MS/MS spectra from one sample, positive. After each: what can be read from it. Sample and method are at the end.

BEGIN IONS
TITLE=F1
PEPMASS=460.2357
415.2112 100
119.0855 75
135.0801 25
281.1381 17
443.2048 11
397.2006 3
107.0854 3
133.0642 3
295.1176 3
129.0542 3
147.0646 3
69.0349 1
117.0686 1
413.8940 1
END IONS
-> Tentative composition C25H34NO7+. A better scan would help confirm this. Eluted at 47 s.
Assigned peaks: 443.2048 = C25H31O7+ loss of NH3; 415.2112 = C24H31O6+ loss of CH3NO; 281.1381 = C15H21O5+; 135.0801 = C9H11O+; 119.0855 = C9H11+

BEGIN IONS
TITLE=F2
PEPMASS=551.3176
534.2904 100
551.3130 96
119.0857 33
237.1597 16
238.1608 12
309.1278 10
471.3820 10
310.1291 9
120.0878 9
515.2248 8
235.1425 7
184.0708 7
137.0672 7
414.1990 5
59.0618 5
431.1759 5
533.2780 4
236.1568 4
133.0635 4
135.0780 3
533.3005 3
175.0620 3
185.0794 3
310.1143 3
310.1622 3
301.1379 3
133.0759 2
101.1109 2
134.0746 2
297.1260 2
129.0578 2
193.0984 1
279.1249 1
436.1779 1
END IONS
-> Precursor loses NH3 to 534.2904. By mass alone: 119.0857 C9H11+. Eluted at 103 s.

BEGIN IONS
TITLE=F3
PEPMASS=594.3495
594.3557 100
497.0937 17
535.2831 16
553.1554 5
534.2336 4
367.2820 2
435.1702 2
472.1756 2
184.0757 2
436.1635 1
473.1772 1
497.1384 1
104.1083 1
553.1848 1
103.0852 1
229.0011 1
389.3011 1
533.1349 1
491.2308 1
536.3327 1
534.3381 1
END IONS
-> Ion formula C30H54NNaO7P+; adduct and structure open. A better scan would help confirm this. Eluted at 116 s.

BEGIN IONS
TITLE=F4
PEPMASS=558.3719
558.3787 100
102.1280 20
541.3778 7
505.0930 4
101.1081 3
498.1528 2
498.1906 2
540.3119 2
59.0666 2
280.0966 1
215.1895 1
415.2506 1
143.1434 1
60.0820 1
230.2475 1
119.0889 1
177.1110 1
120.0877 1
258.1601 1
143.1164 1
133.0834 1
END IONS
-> By mass alone: 143.1434 C9H19O+, 102.1280 C6H16N+, 101.1081 C5H13N2+. Eluted at 60 s.

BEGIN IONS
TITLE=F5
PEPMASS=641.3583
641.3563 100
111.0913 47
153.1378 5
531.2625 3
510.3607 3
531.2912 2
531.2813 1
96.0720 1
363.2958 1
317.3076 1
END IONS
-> By mass alone: 153.1378 C9H17N2+, 111.0913 C6H11N2+. Eluted at 130 s.

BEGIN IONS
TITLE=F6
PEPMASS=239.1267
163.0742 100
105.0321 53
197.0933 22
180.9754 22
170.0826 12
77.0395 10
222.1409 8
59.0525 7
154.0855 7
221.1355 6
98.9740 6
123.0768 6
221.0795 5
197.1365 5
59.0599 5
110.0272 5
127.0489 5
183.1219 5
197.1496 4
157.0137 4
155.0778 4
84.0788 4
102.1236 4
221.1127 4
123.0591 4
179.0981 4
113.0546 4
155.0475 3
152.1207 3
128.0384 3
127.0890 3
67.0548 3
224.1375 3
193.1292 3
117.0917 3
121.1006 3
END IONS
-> Candidate ion formulas, none certain: C13H19O4+ (score 0.35, explains 26%). Eluted at 180 s.

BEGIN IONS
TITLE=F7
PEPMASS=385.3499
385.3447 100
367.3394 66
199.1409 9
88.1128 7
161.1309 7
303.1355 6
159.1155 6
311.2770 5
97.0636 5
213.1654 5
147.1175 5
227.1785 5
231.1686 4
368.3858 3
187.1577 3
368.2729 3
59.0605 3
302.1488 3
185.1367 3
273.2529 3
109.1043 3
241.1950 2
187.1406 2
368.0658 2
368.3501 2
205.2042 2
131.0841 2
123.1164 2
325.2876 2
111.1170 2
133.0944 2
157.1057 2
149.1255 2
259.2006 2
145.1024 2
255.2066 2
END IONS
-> Precursor loses H2O to 367.3394. By mass alone: 147.1175 C11H15+, 88.1128 C5H14N+. Eluted at 233 s.

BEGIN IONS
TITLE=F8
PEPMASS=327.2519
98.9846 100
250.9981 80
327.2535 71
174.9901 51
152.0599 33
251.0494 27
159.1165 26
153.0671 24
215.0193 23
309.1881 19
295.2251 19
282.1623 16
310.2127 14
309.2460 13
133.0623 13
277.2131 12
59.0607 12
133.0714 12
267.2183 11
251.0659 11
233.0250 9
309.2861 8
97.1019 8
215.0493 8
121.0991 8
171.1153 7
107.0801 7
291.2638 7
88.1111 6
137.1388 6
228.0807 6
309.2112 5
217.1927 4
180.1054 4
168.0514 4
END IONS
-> Tentative composition C19H35O4+. This spectrum alone may not be enough to confirm it. Eluted at 79 s.

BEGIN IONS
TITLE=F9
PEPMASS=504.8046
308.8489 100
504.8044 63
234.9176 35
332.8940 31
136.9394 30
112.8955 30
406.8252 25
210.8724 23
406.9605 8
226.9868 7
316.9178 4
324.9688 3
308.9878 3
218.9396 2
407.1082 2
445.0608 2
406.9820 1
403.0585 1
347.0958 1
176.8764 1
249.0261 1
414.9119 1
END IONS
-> Reads as inorganic or metal-containing ion. Eluted at 26 s.

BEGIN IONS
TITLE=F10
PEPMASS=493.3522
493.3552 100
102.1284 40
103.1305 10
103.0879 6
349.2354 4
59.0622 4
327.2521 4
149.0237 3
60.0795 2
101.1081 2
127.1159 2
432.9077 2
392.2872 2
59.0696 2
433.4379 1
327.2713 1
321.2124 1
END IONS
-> By mass alone: 102.1284 C6H16N+, 60.0795 C3H10N+. Eluted at 312 s.

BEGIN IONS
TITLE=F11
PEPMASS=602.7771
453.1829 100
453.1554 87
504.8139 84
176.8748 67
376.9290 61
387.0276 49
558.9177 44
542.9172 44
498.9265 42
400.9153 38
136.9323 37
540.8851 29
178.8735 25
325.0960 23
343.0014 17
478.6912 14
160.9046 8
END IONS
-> Reads as inorganic or metal-containing ion. A better scan would help confirm this. Eluted at 30 s.

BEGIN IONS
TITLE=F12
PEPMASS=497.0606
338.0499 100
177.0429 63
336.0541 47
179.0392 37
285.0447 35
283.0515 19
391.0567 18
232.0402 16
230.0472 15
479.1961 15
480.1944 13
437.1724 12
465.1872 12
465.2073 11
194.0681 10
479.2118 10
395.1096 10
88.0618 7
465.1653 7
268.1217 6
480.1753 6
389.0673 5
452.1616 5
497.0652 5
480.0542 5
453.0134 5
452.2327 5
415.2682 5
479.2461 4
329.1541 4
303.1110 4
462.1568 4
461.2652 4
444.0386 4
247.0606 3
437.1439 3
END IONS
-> Reads as inorganic or metal-containing ion. A better scan would help confirm this. Eluted at 22 s.

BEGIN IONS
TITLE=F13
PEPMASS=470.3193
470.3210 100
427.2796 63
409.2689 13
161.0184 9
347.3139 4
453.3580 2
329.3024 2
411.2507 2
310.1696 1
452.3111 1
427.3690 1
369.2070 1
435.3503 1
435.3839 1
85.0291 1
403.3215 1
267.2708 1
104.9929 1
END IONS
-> Candidate ion formulas, none certain: C24H44N3O6+ (score 0.16, explains 74%). Eluted at 136 s.

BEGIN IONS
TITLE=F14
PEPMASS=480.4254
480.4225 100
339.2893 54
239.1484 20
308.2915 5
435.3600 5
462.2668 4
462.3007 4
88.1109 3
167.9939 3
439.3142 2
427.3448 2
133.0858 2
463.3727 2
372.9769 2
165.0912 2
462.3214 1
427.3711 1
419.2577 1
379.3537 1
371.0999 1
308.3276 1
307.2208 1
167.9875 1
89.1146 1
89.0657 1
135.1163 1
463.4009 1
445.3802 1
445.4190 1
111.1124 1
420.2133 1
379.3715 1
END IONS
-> Tentative composition C26H58NO6+. This spectrum alone may not be enough to confirm it. Eluted at 155 s.

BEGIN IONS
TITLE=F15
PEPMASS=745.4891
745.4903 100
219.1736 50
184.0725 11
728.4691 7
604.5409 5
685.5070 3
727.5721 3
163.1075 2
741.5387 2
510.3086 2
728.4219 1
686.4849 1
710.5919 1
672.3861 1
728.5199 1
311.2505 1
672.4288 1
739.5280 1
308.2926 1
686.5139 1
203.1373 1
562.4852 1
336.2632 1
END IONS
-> [M+NH4]+ of C44H61N3O6; best candidate, uncertain: CC(C)(C)c1cc(Cn2c(=O)n(Cc3cc(C(C)(C)C)c(O)c(C(C)(C)C)c3)c(=O)n(Cc3cc(C(C)(C)C)c(O)c(C(C)(C)C)c3)c2=O)ccc1O. Class: Benzene and substituted derivatives. A better scan would help confirm this. Eluted at 337 s.
Candidates for C44H61N3O6 [M+NH4]+, with the chance of each: CC(C)(C)c1cc(Cn2c(=O)n(Cc3cc(C(C)(C)C)c(O)c(C(C)(C)C)c3)c(=O)n(Cc3cc(C(C)(C)C)c(O)c(C(C)(C)C)c3)c2=O)ccc1O 0.59; not listed 0.41
Assigned peaks: 745.4903 = precursor; 219.1736 = C15H23O+

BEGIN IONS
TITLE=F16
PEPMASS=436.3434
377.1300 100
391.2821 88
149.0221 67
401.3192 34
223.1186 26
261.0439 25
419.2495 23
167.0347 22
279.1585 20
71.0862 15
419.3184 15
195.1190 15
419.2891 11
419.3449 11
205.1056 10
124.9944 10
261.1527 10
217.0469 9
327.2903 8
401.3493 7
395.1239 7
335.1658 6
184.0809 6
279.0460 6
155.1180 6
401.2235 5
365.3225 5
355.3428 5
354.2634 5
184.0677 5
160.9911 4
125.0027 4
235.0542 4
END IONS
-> Ion formula C26H46NO4+; adduct and structure open. A better scan would help confirm this. Eluted at 176 s.

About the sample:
Source: Mus musculus
Study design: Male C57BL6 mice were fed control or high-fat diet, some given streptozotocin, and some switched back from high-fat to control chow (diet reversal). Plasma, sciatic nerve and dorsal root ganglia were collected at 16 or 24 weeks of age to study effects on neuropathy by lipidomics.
Time: 24 weeks of age
Material: sciatic nerve
Strain: C57BL/6
Treatment: high-fat diet plus streptozotocin
Data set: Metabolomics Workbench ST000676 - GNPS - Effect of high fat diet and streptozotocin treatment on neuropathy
